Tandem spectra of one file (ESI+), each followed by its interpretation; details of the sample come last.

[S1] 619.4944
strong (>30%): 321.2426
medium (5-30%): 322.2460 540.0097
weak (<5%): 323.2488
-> Ion formula probably C36H68NaO6+. Retention time: 476 s.

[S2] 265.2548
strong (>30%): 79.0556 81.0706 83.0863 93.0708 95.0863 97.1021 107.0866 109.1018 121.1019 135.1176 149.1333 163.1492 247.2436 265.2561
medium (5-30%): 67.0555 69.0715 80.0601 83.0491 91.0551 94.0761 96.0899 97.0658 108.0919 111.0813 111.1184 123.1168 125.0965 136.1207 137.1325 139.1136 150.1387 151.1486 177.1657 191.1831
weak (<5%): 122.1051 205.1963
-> Ion formula C18H33O+; adduct and structure open. A better scan would help confirm this. Retention time: 462 s.
Assigned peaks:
265.2561: C18H33O+ precursor
247.2436: C18H31+ (loss of H2O)
205.1963: C15H25+ (loss of C3H8O)
177.1657: C13H21+ (loss of C5H12O)
163.1492: C12H19+ (loss of C6H14O)
151.1486: C11H19+ (loss of C7H14O)
149.1333: C11H17+ (loss of C7H16O)
139.1136: C9H15O+ (loss of C9H18)
137.1325: C10H17+ (loss of C8H16O)
135.1176: C10H15+ (loss of C8H18O)
125.0965: C8H13O+ (loss of C10H20)
123.1168: C9H15+ (loss of C9H18O)
121.1019: C9H13+ (loss of C9H20O)
111.1184: C8H15+ (loss of C10H18O)
111.0813: C7H11O+ (loss of C11H22)
109.1018: C8H13+ (loss of C10H20O)
107.0866: C8H11+ (loss of C10H22O)
97.1021: C7H13+ (loss of C11H20O)
97.0658: C6H9O+ (loss of C12H24)
95.0863: C7H11+ (loss of C11H22O)
93.0708: C7H9+ (loss of C11H24O)
91.0551: C7H7+ (loss of C11H26O)
83.0863: C6H11+ (loss of C12H22O)
83.0491: C5H7O+ (loss of C13H26)
81.0706: C6H9+ (loss of C12H24O)
79.0556: C6H7+ (loss of C12H26O)
69.0715: C5H9+ (loss of C13H24O)
67.0555: C5H7+ (loss of C13H26O)

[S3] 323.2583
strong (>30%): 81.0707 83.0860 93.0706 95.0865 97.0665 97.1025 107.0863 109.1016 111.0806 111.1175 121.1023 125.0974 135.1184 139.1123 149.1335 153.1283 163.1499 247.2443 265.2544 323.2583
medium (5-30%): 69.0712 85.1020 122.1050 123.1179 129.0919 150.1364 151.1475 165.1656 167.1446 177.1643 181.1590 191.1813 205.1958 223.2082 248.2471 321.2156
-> Ion formula probably C18H36NaO3+. Retention time: 463 s.
Assigned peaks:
323.2583: C18H36NaO3+ precursor
247.2443: C18H31+ (loss of H5NaO3)
223.2082: C15H27O+ (loss of C3H9NaO2)
167.1446: C11H19O+ (loss of C7H17NaO2)
165.1656: C12H21+ (loss of C6H15NaO3)
163.1499: C12H19+ (loss of C6H17NaO3)
153.1283: C10H17O+ (loss of C8H19NaO2)
149.1335: C11H17+ (loss of C7H19NaO3)
139.1123: C9H15O+ (loss of C9H21NaO2)
135.1184: C10H15+ (loss of C8H21NaO3)
129.0919: C7H13O2+ (loss of C11H23NaO)
125.0974: C8H13O+ (loss of C10H23NaO2)
123.1179: C9H15+
121.1023: C9H13+
111.1175: C8H15+
109.1016: C8H13+
107.0863: C8H11+
97.1025: C7H13+
97.0665: C6H9O+
95.0865: C7H11+
93.0706: C7H9+
85.1020: C6H13+
83.0860: C6H11+
81.0707: C6H9+
69.0712: C5H9+

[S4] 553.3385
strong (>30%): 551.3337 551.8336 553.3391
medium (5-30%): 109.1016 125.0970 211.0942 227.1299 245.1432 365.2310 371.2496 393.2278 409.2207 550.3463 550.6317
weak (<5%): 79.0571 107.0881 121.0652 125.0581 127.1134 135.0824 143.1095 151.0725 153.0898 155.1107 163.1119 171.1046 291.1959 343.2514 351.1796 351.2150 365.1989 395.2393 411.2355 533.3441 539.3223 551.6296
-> Ion formula probably C28H50NaO9+. Much of the strong signal is not assigned to this ion. Retention time: 454 s.

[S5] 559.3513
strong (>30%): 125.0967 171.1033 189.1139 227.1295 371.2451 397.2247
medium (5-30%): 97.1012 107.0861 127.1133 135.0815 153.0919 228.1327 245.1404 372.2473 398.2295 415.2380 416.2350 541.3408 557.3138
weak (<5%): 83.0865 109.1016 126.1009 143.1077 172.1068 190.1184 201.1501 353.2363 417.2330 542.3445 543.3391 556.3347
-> Ion formula probably C29H51O10+. Retention time: 456 s.
Assigned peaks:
541.3408: C29H49O9+ (loss of H2O)
415.2380: C21H35O8+ (loss of C8H16O2)
397.2247: C21H33O7+ (loss of C8H18O3)
371.2451: C20H35O6+ (loss of C9H16O4)
353.2363: C20H33O5+
245.1404: C12H21O5+
227.1295: C12H19O4+
189.1139: C9H17O4+
171.1033: C9H15O3+
153.0919: C9H13O2+
135.0815: C9H11O+
127.1133: C8H15O+
125.0967: C8H13O+
109.1016: C8H13+
107.0861: C8H11+
97.1012: C7H13+

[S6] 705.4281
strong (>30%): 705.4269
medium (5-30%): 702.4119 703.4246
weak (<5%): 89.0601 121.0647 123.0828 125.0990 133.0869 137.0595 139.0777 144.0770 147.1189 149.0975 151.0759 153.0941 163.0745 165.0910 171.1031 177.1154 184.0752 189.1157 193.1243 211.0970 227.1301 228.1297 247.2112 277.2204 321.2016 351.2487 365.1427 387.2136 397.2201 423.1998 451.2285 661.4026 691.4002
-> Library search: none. Formula: undetermined. Fragments with one fitting formula: 123.0828 C8H11O+, 89.0601 C4H9O2+. Retention time: 450 s.

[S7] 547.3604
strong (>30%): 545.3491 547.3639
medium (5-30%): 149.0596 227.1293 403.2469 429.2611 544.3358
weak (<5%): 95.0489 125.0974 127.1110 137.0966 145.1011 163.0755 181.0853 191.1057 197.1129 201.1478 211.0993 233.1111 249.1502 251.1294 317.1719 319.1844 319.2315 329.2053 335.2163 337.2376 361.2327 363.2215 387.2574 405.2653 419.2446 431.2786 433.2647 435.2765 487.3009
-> Ion formula probably C26H54NNaO7P+. The selected precursor is its M+1 isotope peak. Retention time: 458 s.

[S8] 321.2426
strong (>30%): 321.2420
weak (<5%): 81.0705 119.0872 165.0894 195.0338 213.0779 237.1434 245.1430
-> Ion formula probably C20H33O3+. A better scan would help confirm this. Retention time: 475 s.

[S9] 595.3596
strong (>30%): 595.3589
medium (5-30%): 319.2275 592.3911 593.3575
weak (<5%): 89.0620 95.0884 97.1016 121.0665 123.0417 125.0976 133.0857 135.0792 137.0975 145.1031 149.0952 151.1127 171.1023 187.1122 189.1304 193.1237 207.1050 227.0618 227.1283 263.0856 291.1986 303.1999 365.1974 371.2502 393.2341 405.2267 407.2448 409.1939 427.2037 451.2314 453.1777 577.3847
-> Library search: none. Formula: undetermined. Fragments with one fitting formula: 97.1016 C7H13+, 89.0620 C4H9O2+. Retention time: 453 s.

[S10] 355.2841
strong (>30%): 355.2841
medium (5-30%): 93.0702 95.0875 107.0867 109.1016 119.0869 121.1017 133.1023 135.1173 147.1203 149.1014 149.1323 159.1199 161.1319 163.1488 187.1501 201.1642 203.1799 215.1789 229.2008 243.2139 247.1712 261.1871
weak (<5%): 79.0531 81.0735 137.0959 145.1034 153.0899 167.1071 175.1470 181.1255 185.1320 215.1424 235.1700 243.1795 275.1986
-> C21H39O4+; most likely C21H38O4 as [M+H]+. No structure assigned. A better scan would help confirm this. Retention time: 479 s.
Assigned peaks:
355.2841: C21H39O4+ precursor
243.2139: C18H27+ (loss of C3H12O4)
187.1501: C14H19+ (loss of C7H20O4)
185.1320: C14H17+ (loss of C7H22O4)
181.1255: C11H17O2+ (loss of C10H22O2)
167.1071: C10H15O2+ (loss of C11H24O2)
163.1488: C12H19+ (loss of C9H20O4)
161.1319: C12H17+ (loss of C9H22O4)
149.1323: C11H17+
145.1034: C11H13+
137.0959: C9H13O+
135.1173: C10H15+
133.1023: C10H13+
121.1017: C9H13+
119.0869: C9H11+
109.1016: C8H13+
107.0867: C8H11+
95.0875: C7H11+
93.0702: C7H9+
79.0531: C6H7+

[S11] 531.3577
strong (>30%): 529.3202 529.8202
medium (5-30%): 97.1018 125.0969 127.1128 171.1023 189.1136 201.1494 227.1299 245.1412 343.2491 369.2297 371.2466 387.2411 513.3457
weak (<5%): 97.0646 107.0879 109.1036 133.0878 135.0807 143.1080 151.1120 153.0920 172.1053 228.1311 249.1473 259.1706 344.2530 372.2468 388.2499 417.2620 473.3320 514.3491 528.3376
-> Ion formula probably C28H51O9+. Retention time: 453 s.

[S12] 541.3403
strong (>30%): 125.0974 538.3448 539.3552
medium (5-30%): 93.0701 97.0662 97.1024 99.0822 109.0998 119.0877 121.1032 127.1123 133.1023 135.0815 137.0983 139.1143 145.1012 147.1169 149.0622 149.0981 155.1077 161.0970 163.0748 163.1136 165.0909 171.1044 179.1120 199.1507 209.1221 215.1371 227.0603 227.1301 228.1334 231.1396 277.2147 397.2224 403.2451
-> Ion formula C29H49O9+; adduct and structure open. This ion alone may not settle the call. Retention time: 456 s.
Assigned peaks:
397.2224: C21H33O7+ (loss of C8H16O2)
231.1396: C15H19O2+
227.1301: C12H19O4+
199.1507: C15H19+
171.1044: C9H15O3+
165.0909: C10H13O2+
163.1136: C11H15O+
163.0748: C10H11O2+
161.0970: C11H13O+
155.1077: C9H15O2+
149.0981: C10H13O+
149.0622: C9H9O2+
147.1169: C11H15+
145.1012: C11H13+
139.1143: C9H15O+
137.0983: C9H13O+
135.0815: C9H11O+
133.1023: C10H13+
127.1123: C8H15O+
125.0974: C8H13O+
121.1032: C9H13+
119.0877: C9H11+
99.0822: C6H11O+
97.1024: C7H13+
97.0662: C6H9O+
93.0701: C7H9+

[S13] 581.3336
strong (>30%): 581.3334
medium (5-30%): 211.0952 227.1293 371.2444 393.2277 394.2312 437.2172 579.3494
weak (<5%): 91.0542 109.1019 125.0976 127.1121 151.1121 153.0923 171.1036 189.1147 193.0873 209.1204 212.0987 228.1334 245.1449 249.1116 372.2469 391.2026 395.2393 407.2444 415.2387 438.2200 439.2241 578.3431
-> Ion formula probably C29H50NaO10+. Retention time: 455 s.
Assigned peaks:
581.3334: C29H50NaO10+ precursor
437.2172: C21H34NaO8+ (loss of C8H16O2)
395.2393: C20H36NaO6+ (loss of C9H14O4)
211.0952: C9H16NaO4+
193.0873: C11H13O3+
189.1147: C9H17O4+
171.1036: C9H15O3+
127.1121: C8H15O+
125.0976: C8H13O+

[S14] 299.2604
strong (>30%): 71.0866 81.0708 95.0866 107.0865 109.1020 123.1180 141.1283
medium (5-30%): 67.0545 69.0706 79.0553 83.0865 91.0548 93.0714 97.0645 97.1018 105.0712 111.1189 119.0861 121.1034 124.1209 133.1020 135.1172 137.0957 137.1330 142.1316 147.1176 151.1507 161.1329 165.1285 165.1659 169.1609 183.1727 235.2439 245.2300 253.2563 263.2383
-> [M+H]+ of C18H34O3; best candidate, uncertain: 10-Oxooctadecanoic acid, CCCCCCCCC(=O)CCCCCCCCC(=O)O. Retention time: 473 s.
Chance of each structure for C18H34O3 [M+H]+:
10-Oxooctadecanoic acid, CCCCCCCCC(=O)CCCCCCCCC(=O)O: 65%
none of these: 35%
Assigned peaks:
263.2383: C18H31O+ (loss of 2 H2O)
253.2563: C17H33O+ (loss of CH2O2)
245.2300: C18H29+ (loss of 3 H2O)
235.2439: C17H31+ (loss of CH2O2 + H2O)
169.1609: C11H21O+ (loss of C7H14O2)
165.1659: C12H21+ (loss of C6H14O3)
161.1329: C12H17+ (loss of C6H18O3)
151.1507: C11H19+ (loss of C7H16O3)
147.1176: C11H15+ (loss of C7H20O3)
141.1283: C9H17O+ (loss of C9H18O2)
137.1330: C10H17+ (loss of C8H18O3)
137.0957: C9H13O+ (loss of C9H22O2)
135.1172: C10H15+ (loss of C8H20O3)
133.1020: C10H13+ (loss of C8H22O3)
123.1180: C9H15+ (loss of C9H20O3)
121.1034: C9H13+ (loss of C9H22O3)
119.0861: C9H11+ (loss of C9H24O3)
111.1189: C8H15+ (loss of C10H20O3)
109.1020: C8H13+ (loss of C10H22O3)
107.0865: C8H11+ (loss of C10H24O3)
105.0712: C8H9+ (loss of C10H26O3)
97.1018: C7H13+
97.0645: C6H9O+
95.0866: C7H11+
93.0714: C7H9+
91.0548: C7H7+
83.0865: C6H11+
81.0708: C6H9+
79.0553: C6H7+
71.0866: C5H11+
69.0706: C5H9+
67.0545: C5H7+

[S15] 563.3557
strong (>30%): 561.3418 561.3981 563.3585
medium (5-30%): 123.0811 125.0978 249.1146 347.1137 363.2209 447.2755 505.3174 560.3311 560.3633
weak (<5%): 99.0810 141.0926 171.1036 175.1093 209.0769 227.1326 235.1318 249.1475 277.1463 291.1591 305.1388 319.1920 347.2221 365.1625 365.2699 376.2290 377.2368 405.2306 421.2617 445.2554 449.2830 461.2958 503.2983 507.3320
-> Ion formula probably C30H52NaO8+. Retention time: 459 s.

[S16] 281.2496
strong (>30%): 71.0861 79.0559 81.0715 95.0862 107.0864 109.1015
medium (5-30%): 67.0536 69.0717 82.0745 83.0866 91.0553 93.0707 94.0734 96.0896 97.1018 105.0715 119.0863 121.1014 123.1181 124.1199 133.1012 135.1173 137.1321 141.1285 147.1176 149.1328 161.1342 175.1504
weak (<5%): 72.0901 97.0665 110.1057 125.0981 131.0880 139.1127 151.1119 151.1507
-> A weak lead: FA 18:1;O, C18H34O3, [M+H-H2O]+. Retention time: 476 s.
Assigned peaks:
151.1507: C11H19+ (loss of C7H14O2)
151.1119: C10H15O+ (loss of C8H18O)
149.1328: C11H17+ (loss of C7H16O2)
147.1176: C11H15+ (loss of C7H18O2)
141.1285: C9H17O+ (loss of C9H16O)
139.1127: C9H15O+ (loss of C9H18O)
137.1321: C10H17+ (loss of C8H16O2)
135.1173: C10H15+ (loss of C8H18O2)
133.1012: C10H13+ (loss of C8H20O2)
131.0880: C10H11+ (loss of C8H22O2)
125.0981: C8H13O+ (loss of C10H20O)
123.1181: C9H15+ (loss of C9H18O2)
121.1014: C9H13+ (loss of C9H20O2)
119.0863: C9H11+ (loss of C9H22O2)
109.1015: C8H13+ (loss of C10H20O2)
107.0864: C8H11+ (loss of C10H22O2)
105.0715: C8H9+ (loss of C10H24O2)
97.1018: C7H13+ (loss of C11H20O2)
97.0665: C6H9O+ (loss of C12H24O)
95.0862: C7H11+ (loss of C11H22O2)
93.0707: C7H9+ (loss of C11H24O2)
91.0553: C7H7+ (loss of C11H26O2)
83.0866: C6H11+ (loss of C12H22O2)
81.0715: C6H9+
79.0559: C6H7+
71.0861: C5H11+
69.0717: C5H9+
67.0536: C5H7+

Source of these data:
Source: Homo sapiens
MS platform: maXis
Preparation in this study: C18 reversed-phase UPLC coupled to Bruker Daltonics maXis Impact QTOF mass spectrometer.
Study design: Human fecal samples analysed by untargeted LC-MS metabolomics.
Material: feces
Method: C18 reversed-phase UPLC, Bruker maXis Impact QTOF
Dataset: ONR - Human- QTOF
Keywords: human, fecal
